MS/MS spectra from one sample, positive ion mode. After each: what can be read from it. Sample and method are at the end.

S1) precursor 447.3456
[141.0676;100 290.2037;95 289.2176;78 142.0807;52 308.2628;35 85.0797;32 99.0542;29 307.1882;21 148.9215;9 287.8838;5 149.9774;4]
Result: Tentative composition C28H47O4+. Much of the strong signal is not assigned to this ion. RT 33.6 min.

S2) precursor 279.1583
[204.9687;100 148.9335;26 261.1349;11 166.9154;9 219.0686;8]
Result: Composition C16H23O4+; not identified further. A better scan would help confirm this. Much of the strong signal is not assigned to this ion. RT 34.0 min.

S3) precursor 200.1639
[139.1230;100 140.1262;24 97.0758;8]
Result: Tentative composition C11H22NO2+. This spectrum alone may not be enough to confirm it. RT 33.5 min.

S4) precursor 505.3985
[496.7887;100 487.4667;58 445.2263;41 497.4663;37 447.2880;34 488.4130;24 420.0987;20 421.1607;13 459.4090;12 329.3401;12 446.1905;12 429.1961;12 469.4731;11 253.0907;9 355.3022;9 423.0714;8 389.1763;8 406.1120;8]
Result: Tentative composition C30H53N2O4+. A better scan would help confirm this. Much of the strong signal is not assigned to this ion. RT 33.4 min.

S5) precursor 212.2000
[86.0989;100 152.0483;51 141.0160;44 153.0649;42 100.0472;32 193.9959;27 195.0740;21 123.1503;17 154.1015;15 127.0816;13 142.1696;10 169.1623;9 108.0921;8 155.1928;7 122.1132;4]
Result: Tentative composition C13H26NO+. A better scan would help confirm this. Much of the strong signal is not assigned to this ion. RT 33.3 min.

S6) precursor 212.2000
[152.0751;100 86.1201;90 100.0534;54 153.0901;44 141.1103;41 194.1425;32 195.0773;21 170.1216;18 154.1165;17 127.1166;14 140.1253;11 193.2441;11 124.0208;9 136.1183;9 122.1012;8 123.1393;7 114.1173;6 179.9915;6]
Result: Tentative composition C13H26NO+. A better scan would help confirm this. Much of the strong signal is not assigned to this ion. RT 33.9 min.

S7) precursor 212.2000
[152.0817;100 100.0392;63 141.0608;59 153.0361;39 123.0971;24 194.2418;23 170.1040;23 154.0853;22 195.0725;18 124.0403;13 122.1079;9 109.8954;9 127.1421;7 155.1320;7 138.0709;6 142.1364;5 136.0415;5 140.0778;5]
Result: Tentative composition C13H26NO+. Much of the strong signal is not assigned to this ion. RT 34.1 min.

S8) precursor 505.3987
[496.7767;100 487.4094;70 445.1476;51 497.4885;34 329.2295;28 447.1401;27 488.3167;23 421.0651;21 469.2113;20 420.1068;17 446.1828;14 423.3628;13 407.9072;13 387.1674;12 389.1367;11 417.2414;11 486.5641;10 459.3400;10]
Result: Tentative composition C30H53N2O4+. A better scan would help confirm this. Much of the strong signal is not assigned to this ion. RT 33.9 min.

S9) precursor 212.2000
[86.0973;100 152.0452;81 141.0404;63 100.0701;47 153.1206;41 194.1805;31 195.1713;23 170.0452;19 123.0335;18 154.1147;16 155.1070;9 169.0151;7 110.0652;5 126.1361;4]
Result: Ion C13H26NO+, likely [M+H]+ of C13H25NO; structure open. Much of the strong signal is not assigned to this ion. RT 33.6 min.

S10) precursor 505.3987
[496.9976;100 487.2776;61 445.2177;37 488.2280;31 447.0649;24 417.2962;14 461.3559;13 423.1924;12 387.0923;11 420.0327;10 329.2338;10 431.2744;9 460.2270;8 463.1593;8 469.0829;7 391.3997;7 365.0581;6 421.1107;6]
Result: Tentative composition C30H53N2O4+. A better scan would help confirm this. Much of the strong signal is not assigned to this ion. RT 33.7 min.

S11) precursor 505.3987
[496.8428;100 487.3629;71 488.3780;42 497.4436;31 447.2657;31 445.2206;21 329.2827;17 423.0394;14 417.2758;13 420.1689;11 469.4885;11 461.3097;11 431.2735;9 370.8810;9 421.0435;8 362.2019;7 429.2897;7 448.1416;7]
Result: Tentative composition C30H53N2O4+. Much of the strong signal is not assigned to this ion. RT 33.2 min.

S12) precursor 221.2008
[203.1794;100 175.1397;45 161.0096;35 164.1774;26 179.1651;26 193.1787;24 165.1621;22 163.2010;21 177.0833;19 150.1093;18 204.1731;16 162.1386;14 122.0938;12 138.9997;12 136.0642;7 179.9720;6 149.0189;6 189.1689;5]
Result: Tentative composition C14H25N2+. Much of the strong signal is not assigned to this ion. RT 33.6 min.

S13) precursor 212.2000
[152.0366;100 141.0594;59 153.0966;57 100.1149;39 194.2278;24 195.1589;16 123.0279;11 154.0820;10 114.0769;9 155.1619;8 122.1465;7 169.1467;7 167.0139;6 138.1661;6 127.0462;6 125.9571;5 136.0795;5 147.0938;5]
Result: Tentative composition C13H26NO+. Much of the strong signal is not assigned to this ion. RT 33.7 min.

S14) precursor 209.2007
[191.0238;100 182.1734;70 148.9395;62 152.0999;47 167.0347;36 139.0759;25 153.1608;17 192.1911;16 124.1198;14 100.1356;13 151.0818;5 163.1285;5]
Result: Reads as siloxane background ion. A better scan would help confirm this. (p = 0.93). RT 34.0 min.

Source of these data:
Instrument: LTQ Velos ETD
Run type: blank
Method: LC-MS/MS lipidomics, positive mode
Project: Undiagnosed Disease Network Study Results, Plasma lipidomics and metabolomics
